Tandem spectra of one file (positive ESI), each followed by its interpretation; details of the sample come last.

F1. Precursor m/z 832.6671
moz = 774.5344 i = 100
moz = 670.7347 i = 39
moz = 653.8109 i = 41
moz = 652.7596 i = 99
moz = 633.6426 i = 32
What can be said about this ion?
Best ion formula, uncertain: C48H91NNaO8+. Another ion of the same compound would help confirm this. RT 1418 s.

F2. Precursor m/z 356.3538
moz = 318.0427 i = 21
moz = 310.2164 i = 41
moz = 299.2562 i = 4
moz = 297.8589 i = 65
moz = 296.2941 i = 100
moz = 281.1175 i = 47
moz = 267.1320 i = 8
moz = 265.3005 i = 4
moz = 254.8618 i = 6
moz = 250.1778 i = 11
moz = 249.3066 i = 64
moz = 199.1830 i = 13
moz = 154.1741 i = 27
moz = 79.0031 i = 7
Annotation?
Composition C22H46NO2+; not identified further. Much of the strong signal is not assigned to this ion. RT 1433 s.

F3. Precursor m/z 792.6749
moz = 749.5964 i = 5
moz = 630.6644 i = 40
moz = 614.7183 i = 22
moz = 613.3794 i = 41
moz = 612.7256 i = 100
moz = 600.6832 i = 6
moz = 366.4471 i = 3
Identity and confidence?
Composition C48H90NO7+; not identified further. This scan alone may not settle the call. Much of the strong signal is not assigned to this ion. RT 1419 s.

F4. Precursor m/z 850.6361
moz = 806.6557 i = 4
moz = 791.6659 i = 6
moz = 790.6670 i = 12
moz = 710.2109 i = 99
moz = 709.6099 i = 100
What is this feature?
Best ion formula, uncertain: C49H89NO8P+. Much of the strong signal is not assigned to this ion. RT 1420 s.

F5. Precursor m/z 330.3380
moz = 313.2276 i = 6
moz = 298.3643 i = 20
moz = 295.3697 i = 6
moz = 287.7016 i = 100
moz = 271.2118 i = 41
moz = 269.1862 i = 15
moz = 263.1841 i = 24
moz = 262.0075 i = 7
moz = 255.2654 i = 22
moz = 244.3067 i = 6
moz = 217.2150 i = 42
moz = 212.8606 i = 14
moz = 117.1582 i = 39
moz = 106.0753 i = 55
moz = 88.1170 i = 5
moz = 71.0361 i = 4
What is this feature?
Best ion formula, uncertain: C20H44NO2+. Much of the strong signal is not assigned to this ion. RT 1410 s.

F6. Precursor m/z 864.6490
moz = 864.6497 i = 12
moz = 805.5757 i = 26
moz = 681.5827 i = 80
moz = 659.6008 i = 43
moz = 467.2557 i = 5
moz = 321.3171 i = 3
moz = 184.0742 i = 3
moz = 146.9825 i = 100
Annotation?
Likely formula C48H92NO8P ([M+Na]+, ion C48H92NNaO8P+). Confidence 0.85. RT 1404 s.
Annotated peaks: 146.9825 C2H5NaO4P+ | 467.2557 C23H41NaO6P+ | 659.6008 C43H79O4+ | 805.5757 C45H83NaO8P+ loss of C3H9N | 864.6497 C48H92NNaO8P+ precursor

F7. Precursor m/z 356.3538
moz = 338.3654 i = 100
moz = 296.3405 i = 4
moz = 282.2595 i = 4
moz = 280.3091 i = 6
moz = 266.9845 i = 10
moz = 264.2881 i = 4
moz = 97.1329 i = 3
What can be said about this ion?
Composition C22H46NO2+; not identified further. Much of the strong signal is not assigned to this ion. RT 1406 s.

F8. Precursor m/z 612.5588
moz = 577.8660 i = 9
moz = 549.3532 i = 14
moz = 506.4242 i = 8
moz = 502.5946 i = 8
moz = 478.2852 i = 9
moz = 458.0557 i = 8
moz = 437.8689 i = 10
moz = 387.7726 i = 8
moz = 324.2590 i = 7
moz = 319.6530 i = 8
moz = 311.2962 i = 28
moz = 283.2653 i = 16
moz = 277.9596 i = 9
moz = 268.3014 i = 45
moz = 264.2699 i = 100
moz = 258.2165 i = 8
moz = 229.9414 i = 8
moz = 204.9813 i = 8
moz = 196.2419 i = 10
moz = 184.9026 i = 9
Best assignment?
Composition C37H74NO5+; not identified further. This scan alone may not settle the call. Confidence 0.98. RT 1414 s.
Annotated peaks: 264.2699 C18H34N+ | 268.3014 C18H38N+ | 283.2653 C18H35O2+ | 311.2962 C20H39O2+

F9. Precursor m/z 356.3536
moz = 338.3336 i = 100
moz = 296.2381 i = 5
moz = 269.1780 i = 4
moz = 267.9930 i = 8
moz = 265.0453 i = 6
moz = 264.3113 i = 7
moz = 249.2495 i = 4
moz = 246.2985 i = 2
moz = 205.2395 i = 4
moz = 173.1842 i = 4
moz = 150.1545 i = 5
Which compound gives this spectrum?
Composition C22H46NO2+; not identified further. Much of the strong signal is not assigned to this ion. RT 1424 s.

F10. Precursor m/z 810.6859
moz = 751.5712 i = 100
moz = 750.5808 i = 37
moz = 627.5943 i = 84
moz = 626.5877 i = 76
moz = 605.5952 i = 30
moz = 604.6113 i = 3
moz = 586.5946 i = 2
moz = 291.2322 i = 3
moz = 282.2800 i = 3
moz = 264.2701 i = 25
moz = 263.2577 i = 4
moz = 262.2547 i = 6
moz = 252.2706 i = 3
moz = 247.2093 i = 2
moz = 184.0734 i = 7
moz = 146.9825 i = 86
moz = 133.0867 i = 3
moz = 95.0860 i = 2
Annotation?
Best ion formula, uncertain: C48H92NO8+. RT 1418 s.

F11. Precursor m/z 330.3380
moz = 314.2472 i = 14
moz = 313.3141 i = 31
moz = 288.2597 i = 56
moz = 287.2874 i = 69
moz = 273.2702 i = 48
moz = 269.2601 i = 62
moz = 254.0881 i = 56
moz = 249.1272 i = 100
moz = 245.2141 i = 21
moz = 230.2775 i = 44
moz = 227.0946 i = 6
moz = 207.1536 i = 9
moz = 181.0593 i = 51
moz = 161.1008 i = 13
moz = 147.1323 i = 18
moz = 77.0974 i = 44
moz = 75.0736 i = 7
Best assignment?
Composition C20H44NO2+; not identified further. Much of the strong signal is not assigned to this ion. RT 1438 s.

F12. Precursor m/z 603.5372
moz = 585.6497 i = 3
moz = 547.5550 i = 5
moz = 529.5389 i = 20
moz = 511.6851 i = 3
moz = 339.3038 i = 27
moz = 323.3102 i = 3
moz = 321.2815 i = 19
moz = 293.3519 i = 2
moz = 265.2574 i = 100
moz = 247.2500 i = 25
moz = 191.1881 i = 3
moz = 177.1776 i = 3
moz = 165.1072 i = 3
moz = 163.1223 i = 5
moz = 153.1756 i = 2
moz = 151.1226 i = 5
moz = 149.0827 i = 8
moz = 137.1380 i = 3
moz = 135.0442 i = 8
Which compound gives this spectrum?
Composition C39H71O4+; not identified further. Much of the strong signal is not assigned to this ion. RT 1412 s.

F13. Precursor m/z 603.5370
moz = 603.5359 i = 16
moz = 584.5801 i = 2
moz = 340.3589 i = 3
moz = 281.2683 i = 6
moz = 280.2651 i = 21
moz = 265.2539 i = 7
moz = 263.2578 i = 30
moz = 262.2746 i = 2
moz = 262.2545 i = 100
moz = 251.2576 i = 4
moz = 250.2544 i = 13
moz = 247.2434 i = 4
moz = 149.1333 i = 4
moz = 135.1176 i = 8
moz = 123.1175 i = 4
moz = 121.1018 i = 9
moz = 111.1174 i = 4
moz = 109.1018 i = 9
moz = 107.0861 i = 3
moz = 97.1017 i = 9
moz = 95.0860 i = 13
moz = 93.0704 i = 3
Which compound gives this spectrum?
Composition C39H71O4+; not identified further. This scan alone may not settle the call. Much of the strong signal is not assigned to this ion. RT 1432 s.

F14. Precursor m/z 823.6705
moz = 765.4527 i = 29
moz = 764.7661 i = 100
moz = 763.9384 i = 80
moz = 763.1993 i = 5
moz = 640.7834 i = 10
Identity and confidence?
Composition C46H93N2NaO6P+; not identified further. This scan alone may not settle the call. Much of the strong signal is not assigned to this ion. RT 1439 s.

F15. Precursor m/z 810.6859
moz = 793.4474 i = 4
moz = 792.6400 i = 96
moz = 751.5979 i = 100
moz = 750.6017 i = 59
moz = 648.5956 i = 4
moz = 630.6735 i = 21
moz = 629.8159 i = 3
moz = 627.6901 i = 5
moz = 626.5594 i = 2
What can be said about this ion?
Best ion formula, uncertain: C48H92NO8+. This scan alone may not settle the call. RT 1418 s.

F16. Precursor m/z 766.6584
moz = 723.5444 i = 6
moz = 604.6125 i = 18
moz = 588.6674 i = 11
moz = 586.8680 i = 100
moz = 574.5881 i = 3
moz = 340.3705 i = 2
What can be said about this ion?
Composition C46H88NO7+; not identified further. This scan alone may not settle the call. Much of the strong signal is not assigned to this ion. RT 1422 s.

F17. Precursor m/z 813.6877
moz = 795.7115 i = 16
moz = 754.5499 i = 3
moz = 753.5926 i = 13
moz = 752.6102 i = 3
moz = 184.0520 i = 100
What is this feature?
A weak lead: SM 42:2;O2, C47H93N2O6P, [M+H]+. Confidence 0.58. RT 1409 s.
Annotated peaks: 184.0520 C12H8O2+•

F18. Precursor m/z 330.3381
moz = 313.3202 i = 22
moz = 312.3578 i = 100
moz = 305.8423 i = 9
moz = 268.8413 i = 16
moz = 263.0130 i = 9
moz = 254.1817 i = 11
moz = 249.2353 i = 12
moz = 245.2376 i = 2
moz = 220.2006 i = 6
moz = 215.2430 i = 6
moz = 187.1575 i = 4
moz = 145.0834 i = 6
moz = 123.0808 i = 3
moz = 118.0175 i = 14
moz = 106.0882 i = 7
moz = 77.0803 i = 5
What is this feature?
Best ion formula, uncertain: C20H44NO2+. Much of the strong signal is not assigned to this ion. RT 1430 s.

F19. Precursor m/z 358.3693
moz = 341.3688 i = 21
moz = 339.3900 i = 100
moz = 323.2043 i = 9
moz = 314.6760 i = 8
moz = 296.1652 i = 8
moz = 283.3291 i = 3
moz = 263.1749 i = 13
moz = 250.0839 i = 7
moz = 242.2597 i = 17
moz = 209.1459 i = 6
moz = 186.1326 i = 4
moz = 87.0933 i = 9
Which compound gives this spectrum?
Best ion formula, uncertain: C22H48NO2+. Much of the strong signal is not assigned to this ion. RT 1425 s.

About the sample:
Species: Homo sapiens
Mass spectrometer: LTQ Orbitrap Velos
Preparation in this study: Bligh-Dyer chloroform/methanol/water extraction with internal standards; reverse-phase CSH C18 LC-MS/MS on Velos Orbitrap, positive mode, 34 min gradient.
Run details: material: cells; strain: HEK293T; time: 48 h; treatment: viral protein orf8 plasmid
Data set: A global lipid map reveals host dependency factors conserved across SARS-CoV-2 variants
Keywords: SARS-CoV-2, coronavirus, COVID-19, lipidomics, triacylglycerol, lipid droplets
